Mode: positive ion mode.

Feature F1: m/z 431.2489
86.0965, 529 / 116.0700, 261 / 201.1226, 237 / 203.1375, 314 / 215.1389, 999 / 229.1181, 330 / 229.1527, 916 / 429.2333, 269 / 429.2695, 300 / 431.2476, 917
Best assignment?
Likely formula C19H34N4O7 ([M+H]+, ion C19H35N4O7+). This scan alone may not settle the call. RT = 150 s.
Assigned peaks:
- 431.2476 C19H35N4O7+ (precursor)
- 229.1527 C11H21N2O3+
- 229.1181 C10H17N2O4+
- 215.1389 C10H19N2O3+
- 203.1375 C9H19N2O3+
- 201.1226 C9H17N2O3+
- 116.0700 C5H10NO2+
- 86.0965 C5H12N+

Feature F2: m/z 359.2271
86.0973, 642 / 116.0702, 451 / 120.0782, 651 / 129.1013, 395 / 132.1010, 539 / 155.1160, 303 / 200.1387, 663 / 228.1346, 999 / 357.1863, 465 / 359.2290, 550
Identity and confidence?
Likely formula C16H30N4O5 ([M+H]+, ion C16H31N4O5+). This scan alone may not settle the call. RT = 152 s.
Assigned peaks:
- 359.2290 C16H31N4O5+ (precursor)
- 228.1346 C10H18N3O3+
- 200.1387 C9H18N3O2+
- 132.1010 C6H14NO2+
- 129.1013 C6H13N2O+
- 116.0702 C5H10NO2+
- 86.0973 C5H12N+

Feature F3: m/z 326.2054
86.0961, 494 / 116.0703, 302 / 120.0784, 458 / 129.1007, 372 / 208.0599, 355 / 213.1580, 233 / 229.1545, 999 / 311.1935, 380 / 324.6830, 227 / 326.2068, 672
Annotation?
Likely formula C16H27N3O4 ([M+H]+, ion C16H28N3O4+). This scan alone may not settle the call. RT = 153 s.
Assigned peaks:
- 326.2068 C16H28N3O4+ (precursor)
- 229.1545 C11H21N2O3+ (loss of C5H7NO)
- 213.1580 C11H21N2O2+
- 129.1007 C6H13N2O+
- 116.0703 C5H10NO2+
- 86.0961 C5H12N+

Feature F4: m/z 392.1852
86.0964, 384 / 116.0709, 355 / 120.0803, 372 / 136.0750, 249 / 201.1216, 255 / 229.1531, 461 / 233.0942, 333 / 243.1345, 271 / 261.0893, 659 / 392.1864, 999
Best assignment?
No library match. No formula scored well. Small ions: 120.0803 C8H10N+, 116.0709 C5H10NO2+, 86.0964 C5H12N+. RT = 151 s

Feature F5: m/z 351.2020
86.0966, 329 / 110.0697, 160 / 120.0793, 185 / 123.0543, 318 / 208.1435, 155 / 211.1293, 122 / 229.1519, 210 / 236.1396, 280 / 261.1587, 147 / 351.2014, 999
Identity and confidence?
Likely formula C17H26N4O4 ([M+H]+, ion C17H27N4O4+). Likely class: Carboxylic acids and derivatives. This scan alone may not settle the call. RT = 152 s.
Assigned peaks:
- 351.2014 C17H27N4O4+ (precursor)
- 261.1587 C15H21N2O2+ (loss of C2H6N2O2)
- 236.1396 C12H18N3O2+
- 208.1435 C11H18N3O+
- 123.0543 C6H7N2O+
- 120.0793 C8H10N+
- 86.0966 C5H12N+

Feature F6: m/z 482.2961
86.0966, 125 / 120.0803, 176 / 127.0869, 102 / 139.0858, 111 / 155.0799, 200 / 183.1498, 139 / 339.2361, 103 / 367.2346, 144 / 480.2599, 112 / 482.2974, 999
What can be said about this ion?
Likely formula C23H39N5O6 ([M+H]+, ion C23H40N5O6+). Likely class: Polypeptides. This scan alone may not settle the call. RT = 152 s.
Assigned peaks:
- 482.2974 C23H40N5O6+ (precursor)
- 367.2346 C18H31N4O4+
- 183.1498 C10H19N2O+
- 139.0858 C7H11N2O+
- 127.0869 C6H11N2O+
- 120.0803 C8H10N+
- 86.0966 C5H12N+

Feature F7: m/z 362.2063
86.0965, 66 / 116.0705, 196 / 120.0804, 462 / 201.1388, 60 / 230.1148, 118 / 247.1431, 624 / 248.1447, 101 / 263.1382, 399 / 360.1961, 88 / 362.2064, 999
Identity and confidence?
[M+H]+ of C19H27N3O4; a weak lead is Val-Phe-Pro, CC(C)C(N)C(=O)NC(Cc1ccccc1)C(=O)N1CCCC1C(=O)O or something close to it. Likely class: Carboxylic acids and derivatives. RT = 153 s.
Assigned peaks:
- 362.2064 C19H28N3O4+ (precursor)
- 263.1382 C14H19N2O3+ (loss of C5H9NO)
- 247.1431 C14H19N2O2+
- 201.1388 C13H17N2+
- 120.0804 C8H10N+
- 116.0705 C5H10NO2+
- 86.0965 C5H12N+

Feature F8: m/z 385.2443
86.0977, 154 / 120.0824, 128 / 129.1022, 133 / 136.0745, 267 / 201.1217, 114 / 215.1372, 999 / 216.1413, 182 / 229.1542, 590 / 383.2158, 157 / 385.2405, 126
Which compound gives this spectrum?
Likely formula C18H32N4O5 ([M+H]+, ion C18H33N4O5+). RT = 153 s.
Assigned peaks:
- 385.2405 C18H33N4O5+ (precursor)
- 229.1542 C11H21N2O3+
- 215.1372 C10H19N2O3+
- 201.1217 C9H17N2O3+
- 136.0745 C8H10NO+
- 129.1022 C6H13N2O+

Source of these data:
Sample origin: Mus musculus
Mass spectrometer: maXis
Run details: material: feces; treatment: high-fat diet; time: 11 months; genotype: wild type; health: NASH, obesity, HCC; antibiotics: none; strain: C57Bl/6; extract: ethanol-water (9:1); method: reverse phase C18, ESI positive, maXis Impact HD
Title: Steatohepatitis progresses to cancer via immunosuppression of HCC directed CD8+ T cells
